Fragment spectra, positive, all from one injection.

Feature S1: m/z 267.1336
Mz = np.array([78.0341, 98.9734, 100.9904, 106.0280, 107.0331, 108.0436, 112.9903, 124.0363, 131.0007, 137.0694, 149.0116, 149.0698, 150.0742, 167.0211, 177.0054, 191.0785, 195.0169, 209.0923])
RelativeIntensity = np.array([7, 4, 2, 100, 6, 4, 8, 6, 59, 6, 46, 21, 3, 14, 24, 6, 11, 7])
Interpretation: Ion formula probably C13H19N2O4+. Another ion of the same compound would help confirm this. Retention time: 1.1 min.

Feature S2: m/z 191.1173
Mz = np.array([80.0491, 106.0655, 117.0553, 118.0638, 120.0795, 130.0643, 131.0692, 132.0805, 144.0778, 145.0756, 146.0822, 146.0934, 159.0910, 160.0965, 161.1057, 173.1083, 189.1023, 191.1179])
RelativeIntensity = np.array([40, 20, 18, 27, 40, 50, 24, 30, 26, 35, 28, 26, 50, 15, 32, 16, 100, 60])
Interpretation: Likely formula C11H14N2O ([M+H]+, ion C11H15N2O+). Retention time: 0.5 min.
Annotated peaks: m/z 191.1179 C11H15N2O+ precursor; m/z 161.1057 C10H13N2+ loss of CH2O; m/z 159.0910 C10H11N2+ loss of CH4O; m/z 145.0756 C9H9N2+ loss of C2H6O; m/z 132.0805 C9H10N+ loss of C2H5NO; m/z 130.0643 C9H8N+ loss of C2H7NO; m/z 120.0795 C8H10N+ loss of C3H5NO; m/z 118.0638 C8H8N+ loss of C3H7NO; m/z 106.0655 C7H8N+ loss of C4H7NO; m/z 80.0491 C5H6N+
Candidates for C11H14N2O [M+H]+, with the chance of each: 2-(Pyridin-3-yl)piperidine-1-carbaldehyde, O=CN1CCCCC1c1cccnc1 (18%); Cytisine, O=c1cccc2n1CC1CNCC2C1 (6%); not listed (76%)

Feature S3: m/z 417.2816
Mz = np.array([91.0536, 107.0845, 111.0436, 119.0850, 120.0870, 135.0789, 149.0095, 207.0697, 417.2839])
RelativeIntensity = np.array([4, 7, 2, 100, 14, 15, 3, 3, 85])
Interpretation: Small ions: 119.0850 C9H11+. No formula scored well. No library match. Retention time: 5.8 min.

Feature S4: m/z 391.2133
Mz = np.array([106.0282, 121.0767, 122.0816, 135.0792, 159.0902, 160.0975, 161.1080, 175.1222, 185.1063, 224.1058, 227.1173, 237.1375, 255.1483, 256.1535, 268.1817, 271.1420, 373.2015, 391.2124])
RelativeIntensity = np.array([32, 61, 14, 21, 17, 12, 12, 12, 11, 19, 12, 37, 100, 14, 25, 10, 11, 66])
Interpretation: Precursor loses H2O to 373.2015. Candidate ion formulas, none certain: C21H32N2O3P+ (score 0.60, explains 100%); C23H27N4O2+ (score 0.32, explains 92%). If right, neutral C21H31N2O3P, [M+H]+. Assuming C21H32N2O3P+: main product ions: 185.1063 C12H13N2+, 159.0902 C10H11N2+. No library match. Retention time: 2.5 min.

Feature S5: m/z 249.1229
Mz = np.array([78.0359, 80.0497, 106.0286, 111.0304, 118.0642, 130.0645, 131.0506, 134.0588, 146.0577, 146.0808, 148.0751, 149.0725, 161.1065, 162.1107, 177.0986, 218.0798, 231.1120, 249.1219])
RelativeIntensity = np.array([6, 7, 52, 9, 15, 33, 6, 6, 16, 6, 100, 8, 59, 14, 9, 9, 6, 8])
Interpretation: Likely formula C13H16N2O3 ([M+H]+, ion C13H17N2O3+). Retention time: 1.6 min.
Annotated peaks: m/z 249.1219 C13H17N2O3+ precursor; m/z 231.1120 C13H15N2O2+ loss of H2O; m/z 218.0798 C12H12NO3+ loss of CH5N; m/z 161.1065 C10H13N2+ loss of C3H4O3; m/z 148.0751 C9H10NO+; m/z 146.0808 C6H12NO3+; m/z 134.0588 C8H8NO+; m/z 130.0645 C9H8N+; m/z 118.0642 C8H8N+; m/z 106.0286 C6H4NO+; m/z 80.0497 C5H6N+

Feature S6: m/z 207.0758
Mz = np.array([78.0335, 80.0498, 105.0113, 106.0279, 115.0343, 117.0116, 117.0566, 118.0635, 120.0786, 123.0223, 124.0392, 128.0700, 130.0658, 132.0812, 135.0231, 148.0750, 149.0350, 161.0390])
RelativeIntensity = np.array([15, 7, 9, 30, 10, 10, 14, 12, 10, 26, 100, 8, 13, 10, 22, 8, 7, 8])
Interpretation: Likely formula C10H10N2O3 ([M+H]+, ion C10H11N2O3+). Retention time: 0.6 min.
Annotated peaks: m/z 149.0350 C7H5N2O2+ loss of C3H6O; m/z 148.0750 C9H10NO+ loss of CHNO2; m/z 132.0812 C9H10N+ loss of CHNO3; m/z 130.0658 C9H8N+ loss of CH3NO3; m/z 124.0392 C6H6NO2+ loss of C4H5NO; m/z 118.0635 C8H8N+ loss of C2H3NO3; m/z 106.0279 C6H4NO+; m/z 80.0498 C5H6N+; m/z 78.0335 C5H4N+

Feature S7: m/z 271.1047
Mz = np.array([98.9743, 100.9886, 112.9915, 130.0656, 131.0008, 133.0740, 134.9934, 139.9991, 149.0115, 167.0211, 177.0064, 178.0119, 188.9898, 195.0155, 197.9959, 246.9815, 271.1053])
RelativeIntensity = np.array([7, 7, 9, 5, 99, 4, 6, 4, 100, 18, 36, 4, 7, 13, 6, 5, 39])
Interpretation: Ion formula probably C13H16N2NaO3+. Another ion of the same compound would help confirm this. Retention time: 1.1 min.

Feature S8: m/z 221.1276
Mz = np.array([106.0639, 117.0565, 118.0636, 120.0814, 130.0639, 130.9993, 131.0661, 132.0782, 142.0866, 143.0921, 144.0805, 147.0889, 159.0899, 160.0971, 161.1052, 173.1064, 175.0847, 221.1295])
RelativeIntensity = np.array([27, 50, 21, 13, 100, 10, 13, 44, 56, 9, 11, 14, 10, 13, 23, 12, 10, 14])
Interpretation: Likely 2-methoxy-1-(2-pyridin-3-ylpyrrolidin-1-yl)ethanone, COCC(=O)N1CCCC1c1cccnc1 (C12H16N2O2, [M+H]+). Retention time: 0.3 min.
Annotated peaks: m/z 221.1295 C12H17N2O2+ precursor; m/z 175.0847 C10H11N2O+ loss of C2H6O; m/z 173.1064 C11H13N2+ loss of CH4O2; m/z 161.1052 C10H13N2+ loss of C2H4O2; m/z 159.0899 C10H11N2+ loss of C2H6O2; m/z 144.0805 C10H10N+ loss of C2H7NO2; m/z 142.0866 C7H12NO2+ (piece *C1CCCN1C(=O)COC); m/z 130.0639 C9H8N+ loss of C3H9NO2; m/z 120.0814 C8H10N+; m/z 118.0636 C8H8N+; m/z 106.0639 C7H8N+
Candidates for C12H16N2O2 [M+H]+, with the chance of each: 2-methoxy-1-(2-pyridin-3-ylpyrrolidin-1-yl)ethanone, COCC(=O)N1CCCC1c1cccnc1 (72%); not listed (28%)

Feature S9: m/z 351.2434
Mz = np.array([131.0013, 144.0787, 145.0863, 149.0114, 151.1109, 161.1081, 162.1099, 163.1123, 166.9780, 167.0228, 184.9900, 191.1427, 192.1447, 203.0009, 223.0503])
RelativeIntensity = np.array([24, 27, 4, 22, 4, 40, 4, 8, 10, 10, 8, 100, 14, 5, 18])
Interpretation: Ion formula probably C23H31N2O+. Retention time: 6.0 min.
Annotated peaks: m/z 191.1427 C13H19O+; m/z 151.1109 C10H15O+; m/z 144.0787 C10H10N+

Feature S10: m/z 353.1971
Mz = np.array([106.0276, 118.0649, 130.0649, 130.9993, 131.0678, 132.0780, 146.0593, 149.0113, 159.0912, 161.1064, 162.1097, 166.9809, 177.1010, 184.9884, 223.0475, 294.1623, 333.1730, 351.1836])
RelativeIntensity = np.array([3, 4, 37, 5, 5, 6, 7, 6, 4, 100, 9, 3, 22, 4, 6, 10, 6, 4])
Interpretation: Ion formula probably C20H25N4O2+. Another ion of the same compound would help confirm this. Retention time: 0.5 min.
Annotated peaks: m/z 223.0475 C13H7N2O2+; m/z 177.1010 C10H13N2O+; m/z 161.1064 C10H13N2+; m/z 146.0593 C9H8NO+; m/z 130.0649 C9H8N+

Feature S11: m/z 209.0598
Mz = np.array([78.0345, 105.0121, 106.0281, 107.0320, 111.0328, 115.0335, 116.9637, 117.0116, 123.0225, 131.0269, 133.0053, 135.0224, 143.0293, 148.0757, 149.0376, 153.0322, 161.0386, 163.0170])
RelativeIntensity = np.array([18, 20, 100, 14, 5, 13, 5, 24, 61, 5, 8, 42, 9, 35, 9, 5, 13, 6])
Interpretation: Small ions: 78.0345 C5H4N+. Candidate ion formulas, none certain: C6H13N2O4S+ (score 0.11, explains 77%). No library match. Retention time: 1.2 min.

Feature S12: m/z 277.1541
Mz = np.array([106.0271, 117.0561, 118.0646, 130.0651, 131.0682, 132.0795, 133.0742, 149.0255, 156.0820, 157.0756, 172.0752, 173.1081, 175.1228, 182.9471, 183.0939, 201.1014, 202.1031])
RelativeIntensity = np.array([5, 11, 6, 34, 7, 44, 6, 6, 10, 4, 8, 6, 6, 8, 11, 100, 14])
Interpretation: Candidate ion formulas, none certain: C15H21N2O3+ (score 0.66, explains 74%). If right, neutral C15H20N2O3, [M+H]+. Assuming C15H21N2O3+: fragments: 201.1014 C12H13N2O+, 175.1228 C11H15N2+, 172.0752 C11H10NO+, 157.0756 C10H9N2+, 133.0742 C8H9N2+, 132.0795 C9H10N+, 130.0651 C9H8N+, 118.0646 C8H8N+, 106.0271 C6H4NO+. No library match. Retention time: 1.9 min.

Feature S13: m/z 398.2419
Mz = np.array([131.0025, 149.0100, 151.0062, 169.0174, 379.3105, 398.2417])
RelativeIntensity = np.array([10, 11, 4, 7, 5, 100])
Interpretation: Composition C21H33N3NaO3+; not identified further. Another ion of the same compound would help confirm this. Retention time: 5.6 min.

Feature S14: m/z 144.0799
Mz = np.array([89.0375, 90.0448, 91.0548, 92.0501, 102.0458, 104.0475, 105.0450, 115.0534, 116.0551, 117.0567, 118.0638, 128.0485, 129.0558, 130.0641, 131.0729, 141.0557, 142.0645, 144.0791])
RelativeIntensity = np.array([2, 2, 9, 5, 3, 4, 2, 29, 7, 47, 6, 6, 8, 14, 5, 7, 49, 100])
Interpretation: Composition C10H10N+; not identified further. Retention time: 0.3 min.
Annotated peaks: m/z 144.0791 C10H10N+ precursor; m/z 130.0641 C9H8N+ loss of CH2; m/z 128.0485 C9H6N+ loss of CH4; m/z 118.0638 C8H8N+ loss of C2H2; m/z 115.0534 C9H7+ loss of CH3N; m/z 92.0501 C6H6N+ loss of C4H4; m/z 91.0548 C7H7+ loss of C3H3N; m/z 89.0375 C7H5+ loss of C3H5N

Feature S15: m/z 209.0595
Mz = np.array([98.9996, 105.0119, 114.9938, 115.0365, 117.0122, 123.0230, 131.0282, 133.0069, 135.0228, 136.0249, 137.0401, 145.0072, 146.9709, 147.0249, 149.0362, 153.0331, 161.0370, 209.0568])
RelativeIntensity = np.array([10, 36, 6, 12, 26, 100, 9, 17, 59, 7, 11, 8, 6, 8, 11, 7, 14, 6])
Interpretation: Candidate ion formulas, none certain: C6H13N2O4S+ (score 0.08, explains 68%). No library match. Retention time: 2.0 min.

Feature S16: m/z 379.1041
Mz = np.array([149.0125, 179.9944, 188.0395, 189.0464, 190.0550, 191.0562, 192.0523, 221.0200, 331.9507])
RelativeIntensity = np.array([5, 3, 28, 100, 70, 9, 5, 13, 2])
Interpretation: Ion formula probably C20H19N4S2+. Retention time: 4.0 min.
Annotated peaks: m/z 221.0200 C10H9N2S2+; m/z 189.0464 C10H9N2S+

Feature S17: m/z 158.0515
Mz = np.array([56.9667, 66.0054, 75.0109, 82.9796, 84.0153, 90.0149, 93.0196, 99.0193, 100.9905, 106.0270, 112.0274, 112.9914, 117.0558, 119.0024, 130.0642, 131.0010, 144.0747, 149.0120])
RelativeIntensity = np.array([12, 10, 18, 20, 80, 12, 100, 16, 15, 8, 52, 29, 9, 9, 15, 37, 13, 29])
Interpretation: No formula scored well. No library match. Retention time: 1.2 min.

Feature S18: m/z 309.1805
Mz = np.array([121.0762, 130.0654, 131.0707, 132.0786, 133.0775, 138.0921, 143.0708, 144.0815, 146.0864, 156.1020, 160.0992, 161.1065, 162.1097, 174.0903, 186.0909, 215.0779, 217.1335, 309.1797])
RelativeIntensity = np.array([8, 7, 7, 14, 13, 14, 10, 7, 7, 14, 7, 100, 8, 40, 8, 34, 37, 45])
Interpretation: Small ions: 156.1020 C8H14NO2+, 130.0654 C9H8N+. Candidate ion formulas, none certain: C16H25N2O4+ (score 0.33, explains 65%). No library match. Retention time: 0.6 min.

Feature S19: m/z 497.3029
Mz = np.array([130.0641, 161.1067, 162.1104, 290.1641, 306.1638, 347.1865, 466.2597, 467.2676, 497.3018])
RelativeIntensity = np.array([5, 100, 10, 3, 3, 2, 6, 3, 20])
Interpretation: Small ions: 130.0641 C9H8N+. Candidate ion formulas, none certain: C26H45N2O5S+ (score 0.09, explains 96%). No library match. Retention time: 1.6 min.

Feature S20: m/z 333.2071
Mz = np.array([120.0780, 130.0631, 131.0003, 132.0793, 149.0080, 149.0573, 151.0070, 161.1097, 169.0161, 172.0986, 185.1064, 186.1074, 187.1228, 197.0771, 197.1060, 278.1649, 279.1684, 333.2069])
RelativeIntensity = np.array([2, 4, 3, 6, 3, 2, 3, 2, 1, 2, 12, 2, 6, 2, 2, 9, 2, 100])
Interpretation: Likely calcium adduct ion: CaC17H31N3O+. Retention time: 0.7 min.

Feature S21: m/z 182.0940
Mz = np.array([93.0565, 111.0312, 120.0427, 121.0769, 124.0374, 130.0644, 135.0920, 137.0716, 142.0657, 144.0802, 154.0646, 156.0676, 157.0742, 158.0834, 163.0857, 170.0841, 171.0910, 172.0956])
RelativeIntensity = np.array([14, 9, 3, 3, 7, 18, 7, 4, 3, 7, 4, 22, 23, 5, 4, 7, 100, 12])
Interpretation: Small ions: 144.0802 C10H10N+, 130.0644 C9H8N+. Possible markers: 130.0644 (indole methylene). No formula scored well. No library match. Retention time: 2.7 min.

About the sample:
Organism or sample type: Mus musculus
MS platform: maXis
Preparation in this study: Standard methanol extraction; Bruker maXis Impact, C18 reversed-phase UHPLC, positive-mode LC-MS/MS, 12 min gradient, 5 uL injection.
Study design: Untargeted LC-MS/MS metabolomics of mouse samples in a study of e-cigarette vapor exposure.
Extract: methanol
Method: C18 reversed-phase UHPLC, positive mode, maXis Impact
Study: SEED - - E-cig
MassIVE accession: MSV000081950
